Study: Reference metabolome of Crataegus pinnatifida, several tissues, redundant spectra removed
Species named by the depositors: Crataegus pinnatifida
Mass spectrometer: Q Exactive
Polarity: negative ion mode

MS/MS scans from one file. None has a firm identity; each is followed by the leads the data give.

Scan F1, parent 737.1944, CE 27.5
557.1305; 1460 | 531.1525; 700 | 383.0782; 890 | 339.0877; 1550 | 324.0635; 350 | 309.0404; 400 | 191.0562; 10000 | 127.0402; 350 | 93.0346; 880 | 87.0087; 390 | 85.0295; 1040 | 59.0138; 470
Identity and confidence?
Losses from the precursor: C6H12O6 to 557.1305. Formula candidates: C33H37O19- (100% of fragment height). Top candidate: [M-H]- of C33H38O19. If C33H37O19-: peaks explained: 557.1305 C27H25O13-, 531.1525 C26H27O12-, 383.0782 C20H15O8-, 339.0877 C19H15O6-, 309.0404 C17H9O6-, 191.0562 C7H11O6-, 93.0346 C6H5O-, 85.0295 C4H5O2-, 59.0138 C2H3O2-.

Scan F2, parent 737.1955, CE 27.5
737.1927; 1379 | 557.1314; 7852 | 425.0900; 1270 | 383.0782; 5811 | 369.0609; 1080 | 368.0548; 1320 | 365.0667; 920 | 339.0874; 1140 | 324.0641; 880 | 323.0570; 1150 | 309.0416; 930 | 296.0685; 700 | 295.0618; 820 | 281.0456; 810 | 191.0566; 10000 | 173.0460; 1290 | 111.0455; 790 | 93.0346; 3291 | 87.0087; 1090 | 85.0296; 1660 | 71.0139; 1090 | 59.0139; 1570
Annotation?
Losses from the precursor: C6H12O6 to 557.1314. Fragments with one fitting formula: 173.0460 C7H9O5-, 111.0455 C6H7O2-, 93.0346 C6H5O-, 87.0087 C3H3O3-, 85.0296 C4H5O2-, 71.0139 C3H3O2-, 59.0139 C2H3O2-. Possible markers: 93.0346 (phenolate). Formula candidates: C33H37O19- (96% of fragment height).

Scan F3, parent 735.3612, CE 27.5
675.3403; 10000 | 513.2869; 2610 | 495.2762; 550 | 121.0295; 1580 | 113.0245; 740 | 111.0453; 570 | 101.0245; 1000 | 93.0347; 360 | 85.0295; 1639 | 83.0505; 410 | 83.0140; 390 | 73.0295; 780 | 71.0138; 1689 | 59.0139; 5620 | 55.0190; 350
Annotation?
Losses from the precursor: C2H4O2 to 675.3403. Fragments with one fitting formula: 113.0245 C5H5O3-, 111.0453 C6H7O2-, 101.0245 C4H5O3-, 85.0295 C4H5O2-, 73.0295 C3H5O2-, 71.0138 C3H3O2-, 59.0139 C2H3O2-. Formula candidates: C38H55O14- (98% of fragment height).

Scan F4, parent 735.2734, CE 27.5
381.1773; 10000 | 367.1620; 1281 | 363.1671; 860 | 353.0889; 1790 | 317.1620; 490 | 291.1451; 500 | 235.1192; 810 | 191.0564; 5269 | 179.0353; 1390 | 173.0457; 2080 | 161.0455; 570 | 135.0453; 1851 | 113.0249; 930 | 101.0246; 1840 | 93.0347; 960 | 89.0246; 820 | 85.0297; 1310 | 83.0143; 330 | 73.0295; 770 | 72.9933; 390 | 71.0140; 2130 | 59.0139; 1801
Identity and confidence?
Fragments with one fitting formula: 173.0457 C7H9O5-, 161.0455 C6H9O5-, 113.0249 C5H5O3-, 101.0246 C4H5O3-, 93.0347 C6H5O-, 89.0246 C3H5O3-, 85.0297 C4H5O2-, 73.0295 C3H5O2-, 71.0140 C3H3O2-, 59.0139 C2H3O2-. Formula candidates: C32H47O19- (97% of fragment height).

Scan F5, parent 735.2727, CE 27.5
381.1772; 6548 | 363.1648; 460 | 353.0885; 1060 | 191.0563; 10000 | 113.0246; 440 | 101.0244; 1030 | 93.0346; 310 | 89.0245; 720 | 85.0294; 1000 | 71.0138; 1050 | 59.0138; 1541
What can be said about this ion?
Formula candidates: C32H47O19- (91% of fragment height). If C32H47O19-: main product ions: 381.1772 C16H29O10-, 353.0885 C16H17O9-, 191.0563 C7H11O6-, 113.0246 C5H5O3-, 101.0244 C4H5O3-, 89.0245 C3H5O3-, 85.0294 C4H5O2-, 71.0138 C3H3O2-, 59.0138 C2H3O2-.

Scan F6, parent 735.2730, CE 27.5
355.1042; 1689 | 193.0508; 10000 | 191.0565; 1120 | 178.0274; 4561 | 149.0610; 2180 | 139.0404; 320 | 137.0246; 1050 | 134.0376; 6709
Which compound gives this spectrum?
Formula candidates: C32H47O19- (95% of fragment height). Top candidate: [M-H]- of C32H48O19. If C32H47O19-: main product ions: 355.1042 C16H19O9-, 193.0508 C10H9O4-, 191.0565 C7H11O6-, 149.0610 C9H9O2-, 137.0246 C7H5O3-.

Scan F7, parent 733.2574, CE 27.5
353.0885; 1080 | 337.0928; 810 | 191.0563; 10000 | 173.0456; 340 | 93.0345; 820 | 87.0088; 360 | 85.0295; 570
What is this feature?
Formula candidates: C32H45O19- (100% of fragment height). If C32H45O19-: assigned ions: 353.0885 C16H17O9-, 337.0928 C16H17O8-, 191.0563 C7H11O6-, 93.0345 C6H5O-, 85.0295 C4H5O2-.

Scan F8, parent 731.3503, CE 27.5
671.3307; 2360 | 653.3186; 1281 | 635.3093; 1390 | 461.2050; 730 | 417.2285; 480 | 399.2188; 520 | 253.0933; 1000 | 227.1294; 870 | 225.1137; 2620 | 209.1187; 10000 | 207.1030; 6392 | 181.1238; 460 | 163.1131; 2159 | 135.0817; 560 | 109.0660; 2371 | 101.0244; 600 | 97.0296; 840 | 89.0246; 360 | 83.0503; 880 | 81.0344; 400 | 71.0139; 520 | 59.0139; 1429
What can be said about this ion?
Losses from the precursor: C2H4O2 to 671.3307. Formula candidates: C35H55O16- (96% of fragment height). If C35H55O16-: peaks explained: 671.3307 C33H51O14-, 653.3186 C33H49O13-, 635.3093 C33H47O12-, 417.2285 C24H33O6-, 399.2188 C24H31O5-, 253.0933 C9H17O8-, 227.1294 C12H19O4-, 225.1137 C12H17O4-, 209.1187 C12H17O3-, 207.1030 C12H15O3-, 181.1238 C11H17O2-, 163.1131 C11H15O-, 135.0817 C9H11O-, 109.0660 C7H9O-, 101.0244 C4H5O3-, 97.0296 C5H5O2-, 83.0503 C5H7O-, 81.0344 C5H5O-, 71.0139 C3H3O2-, 59.0139 C2H3O2-.

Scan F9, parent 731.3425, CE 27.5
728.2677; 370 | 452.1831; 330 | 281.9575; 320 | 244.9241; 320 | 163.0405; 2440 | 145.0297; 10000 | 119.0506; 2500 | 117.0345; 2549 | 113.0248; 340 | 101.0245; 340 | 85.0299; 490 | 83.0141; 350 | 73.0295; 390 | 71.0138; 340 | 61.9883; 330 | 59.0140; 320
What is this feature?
Formula candidates: C42H51O11- (83% of fragment height). Top candidate: [M-H]- of C42H52O11. If C42H51O11-: main product ions: 163.0405 C9H7O3-, 145.0297 C9H5O2-, 119.0506 C8H7O-, 117.0345 C8H5O-, 85.0299 C4H5O2-.

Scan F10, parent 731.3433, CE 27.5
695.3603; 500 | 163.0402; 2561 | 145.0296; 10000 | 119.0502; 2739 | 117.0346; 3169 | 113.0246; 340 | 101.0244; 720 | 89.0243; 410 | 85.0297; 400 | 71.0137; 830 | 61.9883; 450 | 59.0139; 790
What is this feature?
Formula candidates: C42H51O11- (88% of fragment height). Top candidate: [M-H]- of C42H52O11. If C42H51O11-: fragment formulas: 163.0402 C9H7O3-, 145.0296 C9H5O2-, 119.0502 C8H7O-, 117.0346 C8H5O-, 101.0244 C4H5O3-, 89.0243 C3H5O3-, 85.0297 C4H5O2-, 71.0137 C3H3O2-, 59.0139 C2H3O2-.

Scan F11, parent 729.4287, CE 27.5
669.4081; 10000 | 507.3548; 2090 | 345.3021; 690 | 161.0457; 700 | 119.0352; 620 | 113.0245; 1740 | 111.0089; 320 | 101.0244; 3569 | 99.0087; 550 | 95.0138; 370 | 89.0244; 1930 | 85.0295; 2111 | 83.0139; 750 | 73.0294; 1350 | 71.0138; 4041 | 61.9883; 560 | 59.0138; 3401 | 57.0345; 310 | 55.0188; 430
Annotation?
Losses from the precursor: C2H4O2 to 669.4081. Formula candidates: C35H61N4O12- (100% of fragment height). Top candidate: [M-H]- of C35H62N4O12. If C35H61N4O12-: fragment formulas: 669.4081 C33H57N4O10-, 161.0457 C6H9O5-, 119.0352 C4H7O4-, 113.0245 C5H5O3-, 101.0244 C4H5O3-, 99.0087 C4H3O3-, 89.0244 C3H5O3-, 85.0295 C4H5O2-, 83.0139 C4H3O2-, 73.0294 C3H5O2-, 71.0138 C3H3O2-, 59.0138 C2H3O2-, 55.0188 C3H3O-.

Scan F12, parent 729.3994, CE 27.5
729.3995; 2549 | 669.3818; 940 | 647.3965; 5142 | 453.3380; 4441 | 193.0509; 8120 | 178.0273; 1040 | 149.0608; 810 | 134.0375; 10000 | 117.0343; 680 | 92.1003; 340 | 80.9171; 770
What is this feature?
Ion formula probably C44H57O9-. Confidence 0.66.
Fragment ions: 729.3995 C44H57O9- precursor | 669.3818 C42H53O7- | 647.3965 C40H55O7- | 453.3380 C30H45O3- | 193.0509 C10H9O4- | 178.0273 C9H6O4-• | 149.0608 C9H9O2- | 134.0375 C8H6O2-• | 117.0343 C8H5O-

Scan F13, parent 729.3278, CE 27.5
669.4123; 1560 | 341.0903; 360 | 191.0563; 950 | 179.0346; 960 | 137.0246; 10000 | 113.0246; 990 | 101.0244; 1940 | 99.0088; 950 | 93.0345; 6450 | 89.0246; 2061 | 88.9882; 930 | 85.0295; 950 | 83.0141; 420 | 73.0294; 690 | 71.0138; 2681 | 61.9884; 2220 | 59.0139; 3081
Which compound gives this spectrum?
Formula candidates: C42H49O11- (86% of fragment height). If C42H49O11-: assigned ions: 191.0563 C7H11O6-, 179.0346 C9H7O4-, 137.0246 C7H5O3-, 113.0246 C5H5O3-, 101.0244 C4H5O3-, 99.0088 C4H3O3-, 93.0345 C6H5O-, 89.0246 C3H5O3-, 88.9882 C2HO4-, 85.0295 C4H5O2-, 83.0141 C4H3O2-, 73.0294 C3H5O2-, 71.0138 C3H3O2-, 59.0139 C2H3O2-.

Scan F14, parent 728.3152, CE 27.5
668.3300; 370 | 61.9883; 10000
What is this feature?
Formula candidates: C34H50NO16- (95% of fragment height).

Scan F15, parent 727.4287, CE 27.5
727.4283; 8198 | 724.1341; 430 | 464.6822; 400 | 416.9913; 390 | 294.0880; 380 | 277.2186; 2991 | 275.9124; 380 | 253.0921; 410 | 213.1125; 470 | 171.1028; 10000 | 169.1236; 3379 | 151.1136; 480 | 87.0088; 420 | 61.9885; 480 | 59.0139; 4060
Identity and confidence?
Ion C38H63O13-, likely [M-H]- of C38H64O13; structure open. Confidence 0.76.
Fragment ions: 727.4283 C38H63O13- precursor | 213.1125 C11H17O4- | 171.1028 C9H15O3- | 169.1236 C10H17O2- | 151.1136 C10H15O- | 87.0088 C3H3O3- | 59.0139 C2H3O2-

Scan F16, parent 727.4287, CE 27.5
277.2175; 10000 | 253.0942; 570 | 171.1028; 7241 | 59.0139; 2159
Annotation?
Fragments with one fitting formula: 171.1028 C9H15O3-, 59.0139 C2H3O2-. Formula candidates: C39H59N4O9- (97% of fragment height).

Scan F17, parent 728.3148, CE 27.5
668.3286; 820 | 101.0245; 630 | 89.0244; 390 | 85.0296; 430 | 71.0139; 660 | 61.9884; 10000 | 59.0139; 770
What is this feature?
Fragments with one fitting formula: 101.0245 C4H5O3-, 71.0139 C3H3O2-, 59.0139 C2H3O2-. Formula candidates: C34H50NO16- (100% of fragment height).

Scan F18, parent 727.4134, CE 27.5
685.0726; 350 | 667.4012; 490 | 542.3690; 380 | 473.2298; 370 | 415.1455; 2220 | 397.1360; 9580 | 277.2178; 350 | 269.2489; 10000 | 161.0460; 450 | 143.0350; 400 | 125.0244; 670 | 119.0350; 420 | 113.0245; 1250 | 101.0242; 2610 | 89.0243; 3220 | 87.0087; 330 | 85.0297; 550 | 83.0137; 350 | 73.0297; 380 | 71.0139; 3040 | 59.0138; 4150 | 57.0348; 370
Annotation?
Ion formula probably C34H63O16-. Confidence 0.58.
Fragment ions: 415.1455 C15H27O13- | 397.1360 C15H25O12- | 269.2489 C17H33O2- | 161.0460 C6H9O5- | 143.0350 C6H7O4- | 125.0244 C6H5O3- | 119.0350 C4H7O4- | 113.0245 C5H5O3- | 101.0242 C4H5O3- | 89.0243 C3H5O3- | 85.0297 C4H5O2- | 71.0139 C3H3O2- | 59.0138 C2H3O2-

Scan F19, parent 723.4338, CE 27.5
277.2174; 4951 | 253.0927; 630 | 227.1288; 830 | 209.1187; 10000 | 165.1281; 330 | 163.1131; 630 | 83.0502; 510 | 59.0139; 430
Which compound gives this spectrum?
Fragments with one fitting formula: 163.1131 C11H15O-, 83.0502 C5H7O-. Formula candidates: C39H63O12- (94% of fragment height).

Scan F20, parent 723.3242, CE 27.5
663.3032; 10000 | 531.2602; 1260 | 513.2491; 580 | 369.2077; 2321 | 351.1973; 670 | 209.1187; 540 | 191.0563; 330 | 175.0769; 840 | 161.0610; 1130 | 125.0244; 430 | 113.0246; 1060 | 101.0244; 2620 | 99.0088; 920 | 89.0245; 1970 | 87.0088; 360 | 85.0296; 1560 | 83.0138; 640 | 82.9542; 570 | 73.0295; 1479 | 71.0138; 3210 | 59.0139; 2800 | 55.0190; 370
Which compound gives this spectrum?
Ion C36H51O15-, likely [M+CH3COO]- of C34H48O13; structure open. Confidence 0.76.
Fragment ions: 663.3032 C34H47O13- | 531.2602 C29H39O9- | 513.2491 C29H37O8- | 369.2077 C23H29O4- | 351.1973 C23H27O3- | 209.1187 C12H17O3- | 175.0769 C11H11O2- | 161.0610 C10H9O2- | 125.0244 C6H5O3- | 113.0246 C5H5O3- | 101.0244 C4H5O3- | 99.0088 C4H3O3- | 89.0245 C3H5O3- | 85.0296 C4H5O2- | 83.0138 C4H3O2- | 73.0295 C3H5O2- | 71.0138 C3H3O2- | 59.0139 C2H3O2-

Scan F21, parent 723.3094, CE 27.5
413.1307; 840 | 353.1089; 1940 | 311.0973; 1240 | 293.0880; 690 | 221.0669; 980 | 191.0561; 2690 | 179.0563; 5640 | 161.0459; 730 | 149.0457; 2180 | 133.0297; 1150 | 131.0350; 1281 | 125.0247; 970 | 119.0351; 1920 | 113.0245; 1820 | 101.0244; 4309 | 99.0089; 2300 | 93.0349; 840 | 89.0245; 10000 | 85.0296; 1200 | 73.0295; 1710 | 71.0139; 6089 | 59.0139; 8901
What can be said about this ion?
Fragments with one fitting formula: 161.0459 C6H9O5-, 149.0457 C5H9O5-, 131.0350 C5H7O4-, 125.0247 C6H5O3-, 119.0351 C4H7O4-, 113.0245 C5H5O3-, 101.0244 C4H5O3-, 99.0089 C4H3O3-, 93.0349 C6H5O-, 89.0245 C3H5O3-, 85.0296 C4H5O2-, 73.0295 C3H5O2-, 71.0139 C3H3O2-, 59.0139 C2H3O2-. Possible markers: 113.0245 (hexuronic acid or hexose fragment), 89.0245 (lactate). Formula candidates: C32H51O18- (96% of fragment height).

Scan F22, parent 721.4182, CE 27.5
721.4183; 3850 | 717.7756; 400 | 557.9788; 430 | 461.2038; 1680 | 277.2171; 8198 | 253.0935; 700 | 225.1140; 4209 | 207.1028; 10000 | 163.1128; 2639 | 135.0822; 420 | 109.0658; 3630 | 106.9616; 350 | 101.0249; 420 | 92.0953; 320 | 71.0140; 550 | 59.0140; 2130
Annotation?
Ion formula probably C39H61O12-. Confidence 0.58.
Fragment ions: 721.4183 C39H61O12- precursor | 461.2038 C21H33O11- | 277.2171 C18H29O2- | 253.0935 C9H17O8- | 225.1140 C12H17O4- | 207.1028 C12H15O3- | 163.1128 C11H15O- | 135.0822 C9H11O- | 109.0658 C7H9O- | 101.0249 C4H5O3- | 71.0140 C3H3O2- | 59.0140 C2H3O2-
